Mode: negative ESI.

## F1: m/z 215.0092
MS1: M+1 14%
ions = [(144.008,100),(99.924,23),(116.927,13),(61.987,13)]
Reads as inorganic or metal-containing ion. Confidence 0.80. Retention 9.8 min. Collision energy 60.

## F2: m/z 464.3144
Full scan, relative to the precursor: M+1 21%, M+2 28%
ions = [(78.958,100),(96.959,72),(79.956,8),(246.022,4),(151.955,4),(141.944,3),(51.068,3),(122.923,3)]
Ion formula probably C23H47NO6P-. A better scan would help confirm this. Retention 9.9 min. Collision energy 60.

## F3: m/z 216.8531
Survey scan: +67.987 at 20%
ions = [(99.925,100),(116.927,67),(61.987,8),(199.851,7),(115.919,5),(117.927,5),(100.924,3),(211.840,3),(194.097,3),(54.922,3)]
Reads as inorganic or metal-containing ion. A better scan would help confirm this. Confidence 0.78. Retention 10.6 min. Collision energy 60.

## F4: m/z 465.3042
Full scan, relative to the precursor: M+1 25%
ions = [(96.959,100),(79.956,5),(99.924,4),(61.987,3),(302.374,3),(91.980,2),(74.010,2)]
Ion formula probably C27H45O4S-. Retention 9.4 min. Collision energy 60.

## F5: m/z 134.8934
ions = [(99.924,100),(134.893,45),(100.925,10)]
Reads as inorganic or metal-containing ion. Confidence 0.80. Retention 10.5 min. Collision energy 60.

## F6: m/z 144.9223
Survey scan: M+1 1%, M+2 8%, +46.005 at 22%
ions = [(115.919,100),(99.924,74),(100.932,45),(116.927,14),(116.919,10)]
Reads as inorganic or metal-containing ion. Confidence 0.80. Retention 9.5 min. Collision energy 60.

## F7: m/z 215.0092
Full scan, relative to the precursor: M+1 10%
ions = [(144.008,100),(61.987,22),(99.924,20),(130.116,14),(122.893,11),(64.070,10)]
Reads as inorganic or metal-containing ion. Confidence 0.80. Retention 9.4 min. Collision energy 60.

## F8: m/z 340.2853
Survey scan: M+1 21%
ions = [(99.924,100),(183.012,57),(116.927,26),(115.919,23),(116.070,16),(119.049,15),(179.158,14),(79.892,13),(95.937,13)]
Ion formula probably C20H38NO3-. A better scan would help confirm this. Some main peaks are unassigned, so the spectrum may be mixed. Retention 10.3 min. Collision energy 60.

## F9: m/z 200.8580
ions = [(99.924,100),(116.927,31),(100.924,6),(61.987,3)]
Reads as inorganic or metal-containing ion. Confidence 0.80. Retention 10.4 min. Collision energy 60.

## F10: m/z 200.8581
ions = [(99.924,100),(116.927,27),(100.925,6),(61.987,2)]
Reads as inorganic or metal-containing ion. Confidence 0.80. Retention 10.1 min. Collision energy 60.

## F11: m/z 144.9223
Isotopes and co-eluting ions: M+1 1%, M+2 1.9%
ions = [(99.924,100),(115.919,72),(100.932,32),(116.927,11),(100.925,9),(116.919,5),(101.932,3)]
Reads as inorganic or metal-containing ion. Confidence 0.80. Retention 10.4 min. Collision energy 60.

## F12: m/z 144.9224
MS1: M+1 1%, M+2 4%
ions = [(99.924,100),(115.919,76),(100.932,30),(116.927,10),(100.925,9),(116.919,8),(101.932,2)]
Reads as inorganic or metal-containing ion. Confidence 0.80. Retention 10.0 min. Collision energy 60.

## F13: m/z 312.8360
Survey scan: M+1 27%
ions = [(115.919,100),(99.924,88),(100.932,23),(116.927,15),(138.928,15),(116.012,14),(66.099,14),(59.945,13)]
Reads as inorganic or metal-containing ion. Confidence 0.80. Retention 10.5 min. Collision energy 60.

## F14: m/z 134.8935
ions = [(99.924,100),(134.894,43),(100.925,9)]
Reads as inorganic or metal-containing ion. A better scan would help confirm this. Confidence 0.78. Retention 9.9 min. Collision energy 60.

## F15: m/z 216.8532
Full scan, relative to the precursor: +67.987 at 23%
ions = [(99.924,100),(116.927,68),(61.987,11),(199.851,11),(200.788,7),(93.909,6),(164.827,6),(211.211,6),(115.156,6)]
Reads as inorganic or metal-containing ion. A better scan would help confirm this. Confidence 0.78. Retention 10.1 min. Collision energy 60.

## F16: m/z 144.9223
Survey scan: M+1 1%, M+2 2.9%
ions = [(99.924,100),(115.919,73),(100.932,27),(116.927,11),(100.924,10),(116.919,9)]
Reads as inorganic or metal-containing ion. Confidence 0.80. Retention 10.2 min. Collision energy 60.

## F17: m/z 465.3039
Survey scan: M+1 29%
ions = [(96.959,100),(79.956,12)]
Ion formula probably C27H45O4S-. Retention 10.4 min. Collision energy 60.

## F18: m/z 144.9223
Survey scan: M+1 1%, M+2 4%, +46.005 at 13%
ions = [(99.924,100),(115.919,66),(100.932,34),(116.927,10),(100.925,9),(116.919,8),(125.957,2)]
Reads as inorganic or metal-containing ion. Confidence 0.80. Retention 9.7 min. Collision energy 60.

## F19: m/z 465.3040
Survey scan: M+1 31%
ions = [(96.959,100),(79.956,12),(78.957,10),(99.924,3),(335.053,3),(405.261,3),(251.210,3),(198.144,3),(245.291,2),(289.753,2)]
Ion formula probably C27H45O4S-. Retention 10.1 min. Collision energy 60.

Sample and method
Species: Rattus norvegicus
MS platform: Thermo Q Exactive Orbitrap
Sample: dose: 0.07875 g/kg body weight; health: CCl4-induced liver fibrosis; material: feces; treatment: Rhododendron molle extract; time: 2 weeks; concentration: 0.07875g/kg (body weight)
Project: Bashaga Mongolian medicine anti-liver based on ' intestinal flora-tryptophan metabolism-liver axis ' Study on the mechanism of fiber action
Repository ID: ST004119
